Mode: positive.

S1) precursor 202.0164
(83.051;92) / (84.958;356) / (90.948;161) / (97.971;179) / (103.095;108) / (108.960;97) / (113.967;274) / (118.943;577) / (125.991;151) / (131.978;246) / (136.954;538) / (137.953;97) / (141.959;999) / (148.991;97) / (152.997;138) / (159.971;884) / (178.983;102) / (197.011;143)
Reads as inorganic or metal-containing ion. (p = 0.65). Retention time: 1.5 min.

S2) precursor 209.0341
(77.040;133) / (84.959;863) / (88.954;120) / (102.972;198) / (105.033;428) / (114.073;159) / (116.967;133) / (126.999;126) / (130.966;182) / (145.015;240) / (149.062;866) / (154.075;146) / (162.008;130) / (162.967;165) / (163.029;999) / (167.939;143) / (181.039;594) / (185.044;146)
Mass differences fit CO to 181.039, CH2O2 to 163.029. Retention time: 1.6 min.

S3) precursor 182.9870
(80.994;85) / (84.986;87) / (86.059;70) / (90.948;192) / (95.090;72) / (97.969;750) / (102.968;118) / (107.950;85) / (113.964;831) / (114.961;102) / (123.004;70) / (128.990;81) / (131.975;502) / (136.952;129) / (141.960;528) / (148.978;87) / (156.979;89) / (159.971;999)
Reads as inorganic or metal-containing ion. (p = 0.80). Retention time: 1.6 min.

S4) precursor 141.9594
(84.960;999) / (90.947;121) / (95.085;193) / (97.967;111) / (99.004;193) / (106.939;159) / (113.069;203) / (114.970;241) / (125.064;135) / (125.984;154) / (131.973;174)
Reads as inorganic or metal-containing ion. (p = 0.65). Retention time: 1.7 min.

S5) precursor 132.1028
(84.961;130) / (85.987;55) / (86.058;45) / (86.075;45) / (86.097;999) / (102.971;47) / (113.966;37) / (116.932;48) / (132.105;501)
Mass differences fit CH2O2 to 86.097. Small ions: 86.097 C5H12N+. Often a marker: 86.097 (leucine or isoleucine immonium); isomers are possible. Ranked ion formulas (unconfirmed): C6H14NO2+ (38% of fragment height). Retention time: 1.7 min.

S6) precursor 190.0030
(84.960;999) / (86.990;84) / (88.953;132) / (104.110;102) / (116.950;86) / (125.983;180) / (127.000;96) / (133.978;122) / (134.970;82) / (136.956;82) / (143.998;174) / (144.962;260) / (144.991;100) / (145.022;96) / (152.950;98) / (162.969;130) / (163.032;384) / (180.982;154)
Reads as inorganic or metal-containing ion. A better scan would help confirm this. (p = 0.78). Retention time: 1.8 min.

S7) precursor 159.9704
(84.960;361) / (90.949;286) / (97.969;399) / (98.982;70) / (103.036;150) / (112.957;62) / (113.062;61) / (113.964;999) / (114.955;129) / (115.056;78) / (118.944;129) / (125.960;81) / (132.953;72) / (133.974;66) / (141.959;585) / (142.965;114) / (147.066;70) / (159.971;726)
Tentative composition C4H2NO4S+. Retention time: 1.8 min.

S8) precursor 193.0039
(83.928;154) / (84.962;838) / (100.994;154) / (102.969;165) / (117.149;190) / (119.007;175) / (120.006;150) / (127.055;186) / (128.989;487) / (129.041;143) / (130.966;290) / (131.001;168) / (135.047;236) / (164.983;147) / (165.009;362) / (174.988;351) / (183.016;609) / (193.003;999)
Mass differences fit CO to 165.009, CH2O2 + H2O to 128.989. Retention time: 1.8 min.

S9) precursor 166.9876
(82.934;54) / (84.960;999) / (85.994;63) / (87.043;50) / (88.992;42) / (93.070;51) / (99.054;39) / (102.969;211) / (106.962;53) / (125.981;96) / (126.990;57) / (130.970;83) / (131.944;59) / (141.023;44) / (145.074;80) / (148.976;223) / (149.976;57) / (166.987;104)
Reads as inorganic or metal-containing ion. (p = 0.80). Retention time: 2.0 min.

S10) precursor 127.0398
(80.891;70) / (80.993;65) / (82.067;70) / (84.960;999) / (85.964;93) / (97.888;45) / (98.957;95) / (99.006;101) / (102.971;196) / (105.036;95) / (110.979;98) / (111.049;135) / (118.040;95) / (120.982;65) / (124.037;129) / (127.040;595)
Tentative composition C6H7O3+. A better scan would help confirm this. Much of the strong signal is not assigned to this ion. Retention time: 2.1 min.

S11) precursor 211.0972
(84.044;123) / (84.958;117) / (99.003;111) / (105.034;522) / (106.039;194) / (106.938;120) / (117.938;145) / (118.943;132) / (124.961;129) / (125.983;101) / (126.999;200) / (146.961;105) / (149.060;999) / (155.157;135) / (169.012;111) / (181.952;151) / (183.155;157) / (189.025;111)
The ion is C11H15O4+. Retention time: 2.1 min.

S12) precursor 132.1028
(77.006;41) / (83.976;27) / (84.962;127) / (86.096;999) (C5H12N+) / (87.102;32) / (113.961;91) / (132.103;181) (precursor)
[M+H]+ of C6H13NO2; a weak lead is Leucine, CC(C)CC(N)C(=O)O or something close to it. Class: Carboxylic acids and derivatives. (p = 0.61). Retention time: 2.2 min.
Possible structures for C6H13NO2 [M+H]+ (probability): Leucine, CC(C)CC(N)C(=O)O, p=61%; Isoleucine, CCC(C)C(N)C(=O)O, p=7%; something else, p=32%

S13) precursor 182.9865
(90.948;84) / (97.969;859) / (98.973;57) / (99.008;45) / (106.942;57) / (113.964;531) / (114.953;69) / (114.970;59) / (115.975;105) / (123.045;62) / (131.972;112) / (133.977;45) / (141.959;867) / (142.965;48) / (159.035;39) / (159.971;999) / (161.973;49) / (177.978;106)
Reads as inorganic or metal-containing ion. (p = 0.80). Retention time: 2.4 min.

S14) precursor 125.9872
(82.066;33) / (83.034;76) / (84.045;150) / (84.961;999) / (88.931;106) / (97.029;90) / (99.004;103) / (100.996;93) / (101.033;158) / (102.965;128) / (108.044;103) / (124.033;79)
Reads as inorganic or metal-containing ion. (p = 0.80). Retention time: 2.4 min.

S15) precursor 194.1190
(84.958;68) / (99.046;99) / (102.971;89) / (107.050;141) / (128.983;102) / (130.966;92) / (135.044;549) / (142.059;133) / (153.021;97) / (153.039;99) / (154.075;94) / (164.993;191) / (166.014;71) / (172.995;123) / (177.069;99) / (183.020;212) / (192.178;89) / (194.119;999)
The ion is C11H16NO2+. A better scan would help confirm this. Retention time: 2.4 min.

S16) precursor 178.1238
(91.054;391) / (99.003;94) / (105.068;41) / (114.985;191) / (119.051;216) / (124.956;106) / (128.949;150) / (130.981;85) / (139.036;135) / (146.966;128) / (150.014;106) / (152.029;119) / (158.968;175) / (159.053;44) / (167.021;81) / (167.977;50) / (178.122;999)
Tentative composition C11H16NO+. A better scan would help confirm this. Retention time: 2.5 min.

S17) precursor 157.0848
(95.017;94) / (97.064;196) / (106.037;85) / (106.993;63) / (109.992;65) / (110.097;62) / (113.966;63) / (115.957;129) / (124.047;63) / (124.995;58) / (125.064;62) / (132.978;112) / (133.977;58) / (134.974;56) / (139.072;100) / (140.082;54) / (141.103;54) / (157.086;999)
Mass differences fit C2H4O2 to 97.064. Small ions: 140.082 C6H10N3O+. Retention time: 2.6 min.

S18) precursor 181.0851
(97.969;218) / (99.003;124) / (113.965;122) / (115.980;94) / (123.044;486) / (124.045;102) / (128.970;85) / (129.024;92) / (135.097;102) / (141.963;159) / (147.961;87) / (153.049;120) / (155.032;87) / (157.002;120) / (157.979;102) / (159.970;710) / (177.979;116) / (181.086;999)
Unknown. Retention time: 2.6 min.

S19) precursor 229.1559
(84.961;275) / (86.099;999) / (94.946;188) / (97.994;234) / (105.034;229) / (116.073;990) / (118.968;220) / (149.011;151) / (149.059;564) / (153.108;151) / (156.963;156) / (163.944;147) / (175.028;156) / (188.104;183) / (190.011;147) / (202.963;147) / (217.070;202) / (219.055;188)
The ion is C11H21N2O3+. A better scan would help confirm this. Much of the strong signal is not assigned to this ion. Retention time: 2.6 min.

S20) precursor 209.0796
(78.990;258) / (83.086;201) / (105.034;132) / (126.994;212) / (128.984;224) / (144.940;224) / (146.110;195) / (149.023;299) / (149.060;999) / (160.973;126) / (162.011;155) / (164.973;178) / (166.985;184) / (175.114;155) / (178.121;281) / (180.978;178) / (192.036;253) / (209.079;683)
Tentative composition C9H14NaO4+. A better scan would help confirm this. Much of the strong signal is not assigned to this ion. Retention time: 2.6 min.

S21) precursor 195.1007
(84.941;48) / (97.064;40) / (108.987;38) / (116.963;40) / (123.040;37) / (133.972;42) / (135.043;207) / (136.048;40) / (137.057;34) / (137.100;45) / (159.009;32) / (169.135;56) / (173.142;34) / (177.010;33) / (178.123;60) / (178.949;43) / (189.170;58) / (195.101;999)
Tentative composition C9H16NaO3+. This ion alone may not settle the call. Retention time: 2.7 min.

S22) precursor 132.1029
(79.018;42) / (86.097;999) (C5H12N+) / (87.101;183) / (89.067;26) / (103.904;30) / (106.014;48) / (113.965;93) / (114.954;36) / (118.967;60) / (132.103;497) (precursor)
[M+H]+ of C6H13NO2; a weak lead is Leucine, CC(C)CC(N)C(=O)O or something close to it. A better scan would help confirm this. (p = 0.52). Retention time: 2.8 min.
Possible structures for C6H13NO2 [M+H]+ (probability): Leucine, CC(C)CC(N)C(=O)O, p=52%; Isoleucine, CCC(C)C(N)C(=O)O, p=6%; something else, p=42%

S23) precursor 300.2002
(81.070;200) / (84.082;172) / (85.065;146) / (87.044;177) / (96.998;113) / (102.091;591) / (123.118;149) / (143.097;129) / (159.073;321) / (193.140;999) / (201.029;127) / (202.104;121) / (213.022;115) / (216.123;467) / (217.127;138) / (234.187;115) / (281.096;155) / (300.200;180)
Small ions: 87.044 C4H7O2+, 84.082 C5H10N+, 81.070 C6H9+. Often a marker: 84.082 (lysine or pipecolate immonium); isomers are possible. Retention time: 2.8 min.

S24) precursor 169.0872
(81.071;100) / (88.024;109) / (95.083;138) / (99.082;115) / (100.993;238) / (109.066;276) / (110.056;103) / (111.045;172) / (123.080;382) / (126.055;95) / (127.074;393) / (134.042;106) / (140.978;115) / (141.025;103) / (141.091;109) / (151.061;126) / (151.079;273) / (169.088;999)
Mass differences fit CO to 141.091, C2H4O2 to 109.066. Small ions: 111.045 C6H7O2+, 109.066 C7H9O+, 81.071 C6H9+. Retention time: 2.8 min.

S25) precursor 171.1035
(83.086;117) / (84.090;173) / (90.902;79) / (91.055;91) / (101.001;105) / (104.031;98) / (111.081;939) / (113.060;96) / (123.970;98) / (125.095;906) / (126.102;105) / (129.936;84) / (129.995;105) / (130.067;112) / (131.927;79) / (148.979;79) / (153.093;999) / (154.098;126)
Mass differences fit H2O to 153.093, C2H4O2 to 111.081. Small ions: 113.060 C6H9O2+, 111.081 C7H11O+, 83.086 C6H11+. Retention time: 2.9 min.

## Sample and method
Acquired on: maXis
Run type: blank
Study: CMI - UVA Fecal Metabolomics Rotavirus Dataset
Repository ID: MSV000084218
